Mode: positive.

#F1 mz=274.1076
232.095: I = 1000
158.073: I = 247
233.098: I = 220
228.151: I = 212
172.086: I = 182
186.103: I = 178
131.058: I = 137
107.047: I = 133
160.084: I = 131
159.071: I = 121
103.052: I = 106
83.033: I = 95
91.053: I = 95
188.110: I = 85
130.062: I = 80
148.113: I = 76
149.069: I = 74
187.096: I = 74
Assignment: Best ion formula, uncertain: C15H16NO4+. (p = 0.58). Retention time: 3.3 min.
Peaks: 232.095 = C13H14NO3+; 107.047 = C7H7O+; 103.052 = C8H7+; 91.053 = C7H7+

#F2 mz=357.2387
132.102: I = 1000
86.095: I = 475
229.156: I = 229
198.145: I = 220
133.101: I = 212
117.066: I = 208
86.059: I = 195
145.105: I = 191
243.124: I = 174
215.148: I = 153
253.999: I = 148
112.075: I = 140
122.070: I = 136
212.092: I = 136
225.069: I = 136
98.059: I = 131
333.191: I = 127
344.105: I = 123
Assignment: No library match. Formula candidates: C18H33N2O5+ (61% of fragment height). By mass alone: 133.101 C10H13+, 86.095 C5H12N+, 86.059 C4H8NO+. Often a marker: 86.095 (leucine or isoleucine immonium); isomers are possible. Retention time: 3.7 min.

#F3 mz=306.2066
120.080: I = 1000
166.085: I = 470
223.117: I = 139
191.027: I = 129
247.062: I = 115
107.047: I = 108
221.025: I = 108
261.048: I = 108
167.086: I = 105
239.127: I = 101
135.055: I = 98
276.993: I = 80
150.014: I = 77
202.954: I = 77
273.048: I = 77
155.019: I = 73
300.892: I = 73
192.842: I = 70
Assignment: [M+H]+ of C18H27NO3; probably Phe-C9:0, CCCCCCCCC(=O)NC(Cc1ccccc1)C(=O)O or a near isomer. Likely class: Carboxylic acids and derivatives. (p = 0.75). Retention time: 4.1 min.
Chance of each structure for C18H27NO3 [M+H]+: Phe-C9:0, CCCCCCCCC(=O)NC(Cc1ccccc1)C(=O)O, p=43%; N-(7-methyl)octanoyl phenylalanine, CC(C)CCCCCC(=O)NC(Cc1ccccc1)C(=O)O, p=10%; something else, p=47%
Peaks: 166.085 = C9H12NO2+; 120.080 = C8H10N+

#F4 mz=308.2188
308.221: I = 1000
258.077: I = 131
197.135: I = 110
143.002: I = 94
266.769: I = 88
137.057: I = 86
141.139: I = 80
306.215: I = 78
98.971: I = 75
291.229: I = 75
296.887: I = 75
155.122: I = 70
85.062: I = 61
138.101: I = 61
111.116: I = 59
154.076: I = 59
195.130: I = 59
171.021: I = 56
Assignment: Composition C16H31NNaO3+; not identified further. This ion alone may not settle the call. Retention time: 4.4 min.

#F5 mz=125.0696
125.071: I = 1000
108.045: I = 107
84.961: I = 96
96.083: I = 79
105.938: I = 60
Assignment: Best ion formula, uncertain: C6H9N2O+. Possibly formed in the source. Retention time: 4.9 min.

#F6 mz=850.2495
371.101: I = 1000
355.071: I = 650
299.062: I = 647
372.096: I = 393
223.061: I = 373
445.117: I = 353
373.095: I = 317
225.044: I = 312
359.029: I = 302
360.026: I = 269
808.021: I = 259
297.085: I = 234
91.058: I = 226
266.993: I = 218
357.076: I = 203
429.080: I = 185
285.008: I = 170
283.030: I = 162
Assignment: Reads as siloxane background ion. (p = 0.95). Retention time: 8.9 min.

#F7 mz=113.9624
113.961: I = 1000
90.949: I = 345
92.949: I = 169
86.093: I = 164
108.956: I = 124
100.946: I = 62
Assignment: Reads as inorganic or metal-containing ion. A better scan would help confirm this. (p = 0.64). Retention time: 12.9 min.

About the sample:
Organism: Escherichia coli
Acquired on: maXis 4G
Study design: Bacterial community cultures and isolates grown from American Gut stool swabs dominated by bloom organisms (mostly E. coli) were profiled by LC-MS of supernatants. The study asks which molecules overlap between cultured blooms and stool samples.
Material: culture supernatant
Medium: tryptic soy broth
Extract: solid-phase extraction, methanol eluate
Project: AMG Bloom Attack
